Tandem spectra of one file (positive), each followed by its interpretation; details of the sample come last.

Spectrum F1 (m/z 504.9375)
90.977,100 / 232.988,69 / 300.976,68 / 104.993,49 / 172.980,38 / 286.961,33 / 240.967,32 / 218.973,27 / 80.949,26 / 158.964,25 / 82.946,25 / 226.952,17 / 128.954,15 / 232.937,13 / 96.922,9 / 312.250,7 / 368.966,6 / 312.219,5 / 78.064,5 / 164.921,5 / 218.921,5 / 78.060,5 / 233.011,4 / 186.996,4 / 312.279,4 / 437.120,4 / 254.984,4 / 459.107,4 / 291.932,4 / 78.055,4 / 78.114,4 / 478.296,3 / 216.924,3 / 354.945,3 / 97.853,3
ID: Reads as inorganic or metal-containing ion. Estimated probability 0.65. Retention 0.9 min.

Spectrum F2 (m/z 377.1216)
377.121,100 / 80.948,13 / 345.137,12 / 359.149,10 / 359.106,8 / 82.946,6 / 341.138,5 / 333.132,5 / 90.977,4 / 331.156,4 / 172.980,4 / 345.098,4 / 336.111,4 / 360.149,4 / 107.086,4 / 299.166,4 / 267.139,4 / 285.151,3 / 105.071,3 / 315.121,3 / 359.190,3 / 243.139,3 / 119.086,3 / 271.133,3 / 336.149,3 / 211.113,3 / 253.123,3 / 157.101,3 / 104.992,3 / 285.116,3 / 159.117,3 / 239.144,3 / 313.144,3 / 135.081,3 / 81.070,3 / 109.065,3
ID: Neutral losses: CH4O to 345.098, CO2 to 333.132. By mass alone: 157.101 C12H13+, 135.081 C9H11O+, 119.086 C9H11+, 109.065 C7H9O+, 107.086 C8H11+, 105.071 C8H9+, 81.070 C6H9+. Retention 1.0 min.

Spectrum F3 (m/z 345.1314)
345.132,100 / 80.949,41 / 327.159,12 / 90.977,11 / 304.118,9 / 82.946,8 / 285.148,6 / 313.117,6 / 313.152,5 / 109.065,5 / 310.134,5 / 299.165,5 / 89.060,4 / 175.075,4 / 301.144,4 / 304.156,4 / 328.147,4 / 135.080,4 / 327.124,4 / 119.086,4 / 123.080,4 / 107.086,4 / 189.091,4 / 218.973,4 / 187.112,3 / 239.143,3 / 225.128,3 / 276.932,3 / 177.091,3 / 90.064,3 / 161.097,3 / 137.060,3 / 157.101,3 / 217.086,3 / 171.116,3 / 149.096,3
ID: Tentative composition C17H22NaO6+. Retention 1.0 min.

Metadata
Source given for the study: environmental samples
Mass spectrometer: Q Exactive
Preparation in this study: Solid-phase extracted (PPL) seawater DOM; native spray infusion with or without metal mix (Fe) addition; Q Exactive.
This injection: setting: California Current Ecosystem surface seawater; material: surface seawater DOM (PPL extract); method: native electrospray, Q Exactive; treatment: no metal added
Dataset: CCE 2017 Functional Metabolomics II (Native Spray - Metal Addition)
Keywords: DOM, Native ESI, Functional Metabolomics
